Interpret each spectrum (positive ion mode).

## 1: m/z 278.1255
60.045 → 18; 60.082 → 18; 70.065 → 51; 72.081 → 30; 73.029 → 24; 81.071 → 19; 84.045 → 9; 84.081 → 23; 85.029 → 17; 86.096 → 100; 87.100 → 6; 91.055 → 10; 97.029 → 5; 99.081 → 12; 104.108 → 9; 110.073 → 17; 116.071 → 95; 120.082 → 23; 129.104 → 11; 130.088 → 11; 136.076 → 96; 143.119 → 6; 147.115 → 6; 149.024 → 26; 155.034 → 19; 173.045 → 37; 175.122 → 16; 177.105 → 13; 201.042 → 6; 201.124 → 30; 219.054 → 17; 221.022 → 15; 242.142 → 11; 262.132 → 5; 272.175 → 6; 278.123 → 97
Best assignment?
Ion formula probably C11H20NO7+. This scan alone may not settle the call. (p = 0.64). It comes off at 54 s.
Assigned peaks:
- 60.045 C2H6NO+
- 60.082 C3H10N+
- 70.065 C4H8N+
- 72.081 C4H10N+
- 73.029 C3H5O2+
- 81.071 C6H9+
- 84.045 C4H6NO+
- 84.081 C5H10N+
- 85.029 C4H5O2+
- 86.096 C5H12N+
- 91.055 C7H7+
- 97.029 C5H5O2+
- 99.081 C6H11O+
- 104.108 C5H14NO+
- 116.071 C5H10NO2+
- 136.076 C8H10NO+
- 149.024 C8H5O3+
- 173.045 C7H9O5+
- 278.123 C11H20NO7+ precursor

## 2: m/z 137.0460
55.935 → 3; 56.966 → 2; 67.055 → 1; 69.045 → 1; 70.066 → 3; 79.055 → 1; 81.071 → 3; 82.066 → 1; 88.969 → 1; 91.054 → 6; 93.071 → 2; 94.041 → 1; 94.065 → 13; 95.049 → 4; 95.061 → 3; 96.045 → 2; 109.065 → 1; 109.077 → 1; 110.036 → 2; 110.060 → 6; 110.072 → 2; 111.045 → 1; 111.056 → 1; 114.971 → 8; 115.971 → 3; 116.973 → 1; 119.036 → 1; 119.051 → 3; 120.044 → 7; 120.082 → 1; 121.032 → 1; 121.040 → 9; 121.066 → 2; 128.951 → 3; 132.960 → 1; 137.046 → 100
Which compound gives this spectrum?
Ion formula probably C5H5N4O+. This scan alone may not settle the call. It comes off at 55 s.

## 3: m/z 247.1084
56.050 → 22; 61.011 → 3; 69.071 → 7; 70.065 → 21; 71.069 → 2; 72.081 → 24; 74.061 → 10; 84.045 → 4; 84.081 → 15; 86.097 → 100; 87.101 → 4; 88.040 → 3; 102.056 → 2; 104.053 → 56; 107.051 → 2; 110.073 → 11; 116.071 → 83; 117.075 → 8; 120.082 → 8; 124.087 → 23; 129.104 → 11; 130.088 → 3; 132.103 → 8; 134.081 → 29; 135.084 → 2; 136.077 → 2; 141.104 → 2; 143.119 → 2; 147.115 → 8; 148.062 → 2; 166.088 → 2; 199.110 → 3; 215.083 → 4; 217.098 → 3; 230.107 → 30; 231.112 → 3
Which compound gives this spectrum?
[M+H]+ of C10H18N2O3S; a weak lead is Methionylproline, CSCCC(N)C(=O)N1CCCC1C(=O)O or something close to it. Class: Carboxylic acids and derivatives. (p = 0.68). It comes off at 56 s.
Assigned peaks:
- 56.050 C3H6N+
- 69.071 C5H9+
- 70.065 C4H8N+
- 72.081 C4H10N+
- 74.061 C3H8NO+
- 84.045 C4H6NO+
- 84.081 C5H10N+
- 86.097 C5H12N+
- 104.053 C4H10NS+
- 116.071 C5H10NO2+
- 120.082 C8H10N+
- 134.081 C5H12NO3+
Ranked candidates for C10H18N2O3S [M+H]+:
- Methionylproline, CSCCC(N)C(=O)N1CCCC1C(=O)O (0.68)
- not listed (0.32)

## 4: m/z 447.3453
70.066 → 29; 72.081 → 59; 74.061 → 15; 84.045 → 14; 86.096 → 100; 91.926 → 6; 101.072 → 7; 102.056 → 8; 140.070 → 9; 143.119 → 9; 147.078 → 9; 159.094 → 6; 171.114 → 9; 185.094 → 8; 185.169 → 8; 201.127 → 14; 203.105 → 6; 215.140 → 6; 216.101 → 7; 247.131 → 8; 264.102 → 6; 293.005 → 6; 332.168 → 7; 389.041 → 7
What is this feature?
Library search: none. No confident formula. Small ions: 143.119 C7H15N2O+, 102.056 C4H8NO2+, 101.072 C4H9N2O+, 86.096 C5H12N+, 84.045 C4H6NO+, 74.061 C3H8NO+, 72.081 C4H10N+, 70.066 C4H8N+. Often a marker: 86.096 (leucine or isoleucine immonium), 70.066 (proline immonium); isomers are possible. It comes off at 57 s.

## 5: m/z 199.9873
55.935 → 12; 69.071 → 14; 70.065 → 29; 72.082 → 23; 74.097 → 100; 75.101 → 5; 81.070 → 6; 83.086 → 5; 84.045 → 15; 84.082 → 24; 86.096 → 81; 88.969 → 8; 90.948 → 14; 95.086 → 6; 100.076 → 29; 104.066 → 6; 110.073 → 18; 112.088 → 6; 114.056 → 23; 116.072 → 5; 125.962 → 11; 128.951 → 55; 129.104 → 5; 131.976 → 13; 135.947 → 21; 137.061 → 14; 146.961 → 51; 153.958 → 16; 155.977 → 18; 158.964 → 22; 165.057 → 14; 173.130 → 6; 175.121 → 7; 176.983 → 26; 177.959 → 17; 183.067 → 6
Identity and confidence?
Reads as iron adduct ion (FeC5H8N2O3+). This scan alone may not settle the call. (p = 0.91). It comes off at 57 s.

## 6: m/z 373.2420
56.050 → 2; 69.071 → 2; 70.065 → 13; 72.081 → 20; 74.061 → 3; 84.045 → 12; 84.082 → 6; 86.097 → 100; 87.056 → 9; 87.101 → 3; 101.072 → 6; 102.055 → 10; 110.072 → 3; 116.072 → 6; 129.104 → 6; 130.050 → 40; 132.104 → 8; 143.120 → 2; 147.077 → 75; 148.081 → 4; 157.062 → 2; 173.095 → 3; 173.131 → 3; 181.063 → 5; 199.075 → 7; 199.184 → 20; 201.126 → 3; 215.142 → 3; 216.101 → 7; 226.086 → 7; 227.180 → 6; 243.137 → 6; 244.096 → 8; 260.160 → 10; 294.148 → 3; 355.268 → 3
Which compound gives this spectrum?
[M+H]+ of C17H32N4O5; a weak lead is Ile-Ile-Gln, CCC(C)C(N)C(=O)NC(C(=O)NC(CCC(N)=O)C(=O)O)C(C)CC or something close to it. Class: Polypeptides. (p = 0.52). It comes off at 57 s.
Assigned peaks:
- 70.065 C4H8N+
- 72.081 C4H10N+
- 84.045 C4H6NO+
- 84.082 C5H10N+
- 86.097 C5H12N+
- 87.056 C3H7N2O+
- 101.072 C4H9N2O+
- 102.055 C4H8NO2+
- 130.050 C5H8NO3+
- 147.077 C5H11N2O3+
- 199.075 C13H11O2+
- 260.160 C11H22N3O4+
Ranked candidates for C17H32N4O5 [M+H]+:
- Leu-Leu-Gln, CC(C)CC(N)C(=O)NC(CC(C)C)C(=O)NC(CCC(N)=O)C(=O)O (0.12)
- Ile-Ile-Gln, CCC(C)C(N)C(=O)NC(C(=O)NC(CCC(N)=O)C(=O)O)C(C)CC (0.09)
- Leu-Ile-Gln, CCC(C)C(NC(=O)C(N)CC(C)C)C(=O)NC(CCC(N)=O)C(=O)O (0.08)
- Ile-Leu-Gln, CCC(C)C(N)C(=O)NC(CC(C)C)C(=O)NC(CCC(N)=O)C(=O)O (0.07)
- not listed (0.64)

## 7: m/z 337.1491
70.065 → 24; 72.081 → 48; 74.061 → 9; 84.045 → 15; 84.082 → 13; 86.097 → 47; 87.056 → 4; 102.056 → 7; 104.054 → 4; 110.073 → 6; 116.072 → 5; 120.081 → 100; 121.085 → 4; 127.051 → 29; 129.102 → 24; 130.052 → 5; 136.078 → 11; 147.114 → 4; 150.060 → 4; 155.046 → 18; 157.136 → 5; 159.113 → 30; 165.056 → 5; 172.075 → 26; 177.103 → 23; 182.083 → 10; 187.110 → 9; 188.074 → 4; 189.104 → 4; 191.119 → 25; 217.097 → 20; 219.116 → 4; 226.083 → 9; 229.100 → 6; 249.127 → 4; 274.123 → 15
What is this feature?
Likely formula C15H20N4O5 ([M+H]+, ion C15H21N4O5+). (p = 0.81). It comes off at 58 s.
Assigned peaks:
- 70.065 C4H8N+
- 72.081 C4H10N+
- 74.061 C3H8NO+
- 84.045 C4H6NO+
- 84.082 C5H10N+
- 86.097 C5H12N+
- 87.056 C3H7N2O+
- 102.056 C4H8NO2+
- 116.072 C5H10NO2+
- 120.081 C8H10N+
- 127.051 C5H7N2O2+
- 129.102 C6H13N2O+
- 155.046 C6H7N2O3+
- 159.113 C7H15N2O2+
- 172.075 C11H10NO+
- 177.103 C10H13N2O+
- 182.083 C12H10N2+•
- 189.104 C11H13N2O+
- 191.119 C11H15N2O+
- 217.097 C12H13N2O2+
- 226.083 C9H12N3O4+
Ranked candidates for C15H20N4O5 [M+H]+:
- Gly-Asn-Phe, NCC(=O)NC(CC(N)=O)C(=O)NC(Cc1ccccc1)C(=O)O (0.26)
- Asn-Gly-Phe, NC(=O)CC(N)C(=O)NCC(=O)NC(Cc1ccccc1)C(=O)O (0.07)
- not listed (0.67)

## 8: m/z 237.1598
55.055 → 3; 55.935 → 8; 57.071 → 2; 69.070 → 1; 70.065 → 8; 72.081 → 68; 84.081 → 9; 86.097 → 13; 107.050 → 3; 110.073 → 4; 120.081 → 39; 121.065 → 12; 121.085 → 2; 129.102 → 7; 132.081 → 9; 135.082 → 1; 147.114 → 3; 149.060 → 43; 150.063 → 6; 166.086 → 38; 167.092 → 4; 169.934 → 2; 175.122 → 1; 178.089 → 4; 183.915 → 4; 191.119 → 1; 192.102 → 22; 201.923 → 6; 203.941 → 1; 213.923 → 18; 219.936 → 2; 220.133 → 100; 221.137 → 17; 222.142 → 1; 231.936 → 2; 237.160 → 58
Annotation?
[M+H]+ of C13H20N2O2; best candidate, uncertain: N-(4-aminobutyl)-3-(4-hydroxyphenyl)propanimidic acid, NCCCCNC(=O)CCc1ccc(O)cc1. (p = 0.61). It comes off at 58 s.
Assigned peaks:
- 70.065 C4H8N+
- 72.081 C4H10N+
- 84.081 C5H10N+
- 86.097 C5H12N+
- 120.081 C8H10N+
- 121.065 C8H9O+
- 129.102 C6H13N2O+
- 132.081 C9H10N+
- 149.060 C9H9O2+ (loss of C4H12N2)
- 166.086 C9H12NO2+ (loss of C4H9N)
- 192.102 C11H14NO2+ (loss of C2H7N)
- 220.133 C13H18NO2+ (loss of NH3)
- 237.160 C13H21N2O2+ precursor
Ranked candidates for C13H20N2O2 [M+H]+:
- N-(4-aminobutyl)-3-(4-hydroxyphenyl)propanimidic acid, NCCCCNC(=O)CCc1ccc(O)cc1 (0.61)
- N-(4-aminobutyl)-3-(2-hydroxyphenyl)propanamide, NCCCCNC(=O)CCc1ccccc1O (0.05)
- not listed (0.34)

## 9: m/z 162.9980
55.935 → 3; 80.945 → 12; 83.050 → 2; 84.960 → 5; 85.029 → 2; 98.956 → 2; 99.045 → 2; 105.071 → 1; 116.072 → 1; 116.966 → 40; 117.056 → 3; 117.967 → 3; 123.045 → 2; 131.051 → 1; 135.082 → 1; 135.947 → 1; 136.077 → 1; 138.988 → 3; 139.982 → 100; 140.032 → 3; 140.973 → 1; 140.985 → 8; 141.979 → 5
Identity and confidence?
Reads as inorganic or metal-containing ion. (p = 0.80). It comes off at 59 s.

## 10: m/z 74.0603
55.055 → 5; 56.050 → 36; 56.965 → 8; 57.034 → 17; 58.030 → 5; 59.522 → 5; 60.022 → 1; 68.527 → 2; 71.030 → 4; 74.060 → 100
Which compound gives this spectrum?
The ion is C3H8NO+. May be an in-source fragment. (p = 1.00). It comes off at 62 s.
Assigned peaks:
- 56.050 C3H6N+ (loss of H2O)
- 57.034 C3H5O+ (loss of NH3)
- 58.030 C2H4NO+ (loss of CH4)
- 74.060 C3H8NO+ precursor

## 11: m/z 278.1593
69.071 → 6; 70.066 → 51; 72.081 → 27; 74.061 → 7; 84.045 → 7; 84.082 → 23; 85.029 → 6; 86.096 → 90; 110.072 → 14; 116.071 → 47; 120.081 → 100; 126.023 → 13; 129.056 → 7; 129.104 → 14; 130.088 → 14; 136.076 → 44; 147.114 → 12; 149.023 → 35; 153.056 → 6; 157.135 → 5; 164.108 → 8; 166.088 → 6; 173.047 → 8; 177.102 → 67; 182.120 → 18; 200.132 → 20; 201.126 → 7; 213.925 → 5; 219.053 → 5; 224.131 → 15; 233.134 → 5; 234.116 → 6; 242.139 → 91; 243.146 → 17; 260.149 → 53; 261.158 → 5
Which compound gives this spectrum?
Likely formula C12H23NO6 ([M+H]+, ion C12H24NO6+). This scan alone may not settle the call. (p = 0.72). It comes off at 62 s.
Assigned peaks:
- 69.071 C5H9+
- 70.066 C4H8N+
- 72.081 C4H10N+
- 74.061 C3H8NO+
- 84.045 C4H6NO+
- 84.082 C5H10N+
- 85.029 C4H5O2+
- 86.096 C5H12N+
- 116.071 C5H10NO2+
- 120.081 C8H10N+
- 136.076 C8H10NO+
- 149.023 C8H5O3+
- 164.108 C10H14NO+
- 166.088 C9H12NO2+
- 242.139 C12H20NO4+ (loss of 2 H2O)
- 260.149 C12H22NO5+ (loss of H2O)

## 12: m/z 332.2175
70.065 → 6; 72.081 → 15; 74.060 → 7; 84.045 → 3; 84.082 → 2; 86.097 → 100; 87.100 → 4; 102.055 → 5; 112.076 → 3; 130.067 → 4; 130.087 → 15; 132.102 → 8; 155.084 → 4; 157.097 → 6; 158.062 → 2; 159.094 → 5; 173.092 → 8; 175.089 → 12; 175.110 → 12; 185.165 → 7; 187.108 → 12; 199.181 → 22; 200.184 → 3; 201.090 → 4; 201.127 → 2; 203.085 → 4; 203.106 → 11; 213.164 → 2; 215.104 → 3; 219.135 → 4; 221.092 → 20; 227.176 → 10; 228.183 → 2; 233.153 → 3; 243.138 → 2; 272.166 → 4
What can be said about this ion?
[M+H]+ of C15H29N3O5; a weak lead is Leu-Ser-Ile, CCC(C)C(NC(=O)C(CO)NC(=O)C(N)CC(C)C)C(=O)O or something close to it. (p = 0.52). It comes off at 63 s.
Assigned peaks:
- 70.065 C4H8N+
- 72.081 C4H10N+
- 74.060 C3H8NO+
- 86.097 C5H12N+
- 102.055 C4H8NO2+
- 130.087 C6H12NO2+
- 132.102 C6H14NO2+
- 157.097 C7H13N2O2+
- 173.092 C7H13N2O3+
- 175.110 C10H13N3+•
- 185.165 C10H21N2O+
- 187.108 C8H15N2O3+
- 199.181 C11H23N2O+
- 203.106 C13H15O2+
- 227.176 C12H23N2O2+

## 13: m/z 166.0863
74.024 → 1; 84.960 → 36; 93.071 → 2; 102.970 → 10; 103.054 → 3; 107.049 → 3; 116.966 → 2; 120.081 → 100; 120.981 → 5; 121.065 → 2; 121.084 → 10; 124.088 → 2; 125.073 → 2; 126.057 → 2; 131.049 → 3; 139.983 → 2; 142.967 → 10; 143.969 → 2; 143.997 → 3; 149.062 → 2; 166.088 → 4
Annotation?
Likely Phenylalanine, NC(Cc1ccccc1)C(=O)O (C9H11NO2, [M+H]+). (p = 0.82). It comes off at 65 s.
Assigned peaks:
- 120.081 C8H10N+ phenylalanine immonium
- 166.088 C9H12NO2+ precursor
Ranked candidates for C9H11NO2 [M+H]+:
- Phenylalanine, NC(Cc1ccccc1)C(=O)O (0.82)
- not listed (0.18)

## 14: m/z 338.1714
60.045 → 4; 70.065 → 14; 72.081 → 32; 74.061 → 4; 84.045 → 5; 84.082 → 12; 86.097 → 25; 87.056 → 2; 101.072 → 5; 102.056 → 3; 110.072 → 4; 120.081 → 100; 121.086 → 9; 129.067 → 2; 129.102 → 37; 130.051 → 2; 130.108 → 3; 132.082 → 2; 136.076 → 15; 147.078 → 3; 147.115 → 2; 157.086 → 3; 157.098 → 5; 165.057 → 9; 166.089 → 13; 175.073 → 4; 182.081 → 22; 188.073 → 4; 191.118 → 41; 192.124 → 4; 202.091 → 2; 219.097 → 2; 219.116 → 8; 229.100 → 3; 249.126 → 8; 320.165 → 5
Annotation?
[M+H]+ of C16H23N3O5; a weak lead is Thr-Ala-Phe, CC(NC(=O)C(N)C(C)O)C(=O)NC(Cc1ccccc1)C(=O)O or something close to it. (p = 0.51). It comes off at 65 s.
Assigned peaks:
- 60.045 C2H6NO+
- 70.065 C4H8N+
- 72.081 C4H10N+
- 84.045 C4H6NO+
- 84.082 C5H10N+
- 86.097 C5H12N+
- 101.072 C4H9N2O+
- 120.081 C8H10N+
- 129.102 C6H13N2O+
- 136.076 C8H10NO+
- 157.098 C7H13N2O2+
- 182.081 C9H12NO3+
- 191.118 C11H15N2O+

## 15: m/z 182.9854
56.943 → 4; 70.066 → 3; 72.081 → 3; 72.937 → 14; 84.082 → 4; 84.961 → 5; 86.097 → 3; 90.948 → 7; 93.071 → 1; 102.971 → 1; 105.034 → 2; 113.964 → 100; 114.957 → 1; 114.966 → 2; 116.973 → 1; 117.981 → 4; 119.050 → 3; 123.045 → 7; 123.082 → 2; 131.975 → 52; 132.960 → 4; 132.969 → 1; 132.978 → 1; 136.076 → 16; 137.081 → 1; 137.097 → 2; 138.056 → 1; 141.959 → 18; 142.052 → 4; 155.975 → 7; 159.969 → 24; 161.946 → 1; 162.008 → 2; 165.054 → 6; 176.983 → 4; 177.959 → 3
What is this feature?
Reads as inorganic or metal-containing ion. (p = 0.80). It comes off at 65 s.

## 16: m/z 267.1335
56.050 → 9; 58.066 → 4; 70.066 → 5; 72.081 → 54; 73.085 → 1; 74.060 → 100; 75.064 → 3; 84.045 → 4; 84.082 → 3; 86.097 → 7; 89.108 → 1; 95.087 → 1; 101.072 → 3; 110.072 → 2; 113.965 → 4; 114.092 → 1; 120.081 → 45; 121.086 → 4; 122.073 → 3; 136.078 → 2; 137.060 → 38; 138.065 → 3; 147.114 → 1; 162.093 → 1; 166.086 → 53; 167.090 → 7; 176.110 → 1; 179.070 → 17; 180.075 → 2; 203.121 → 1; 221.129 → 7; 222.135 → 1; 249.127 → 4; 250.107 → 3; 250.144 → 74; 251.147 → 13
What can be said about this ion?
Likely H-Thr-Phe-OH, CC(O)C(N)C(=O)NC(Cc1ccccc1)C(=O)O or a close isomer (C13H18N2O4, [M+H]+). Class: Carboxylic acids and derivatives. (p = 0.81). It comes off at 65 s.
Assigned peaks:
- 56.050 C3H6N+
- 58.066 C3H8N+
- 70.066 C4H8N+
- 72.081 C4H10N+
- 74.060 C3H8NO+
- 86.097 C5H12N+
- 120.081 C8H10N+
- 137.060 C8H9O2+
- 166.086 C9H12NO2+
- 179.070 C10H11O3+ (loss of C3H8N2O)
- 221.129 C12H17N2O2+ (loss of CH2O2)
Ranked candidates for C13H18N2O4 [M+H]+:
- H-Thr-Phe-OH, CC(O)C(N)C(=O)NC(Cc1ccccc1)C(=O)O (0.81)
- not listed (0.19)

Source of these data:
Source: Mus musculus
Mass spectrometer: Q-Exactive
Preparation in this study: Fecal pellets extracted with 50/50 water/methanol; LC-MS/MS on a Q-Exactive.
Treatment: intermittent hypoxia (IHH)
Latitude and longitude as deposited: 32.84 N, 117.26 W
Dose: 6 weeks
Material: feces
Time: collection 12
Medium: high-fat diet
Setting: In chamber
Cage: 6
Extract: 50/50 water/methanol
Genotype: LDLR knockout
Data set: Mouse Fecal Metabolites
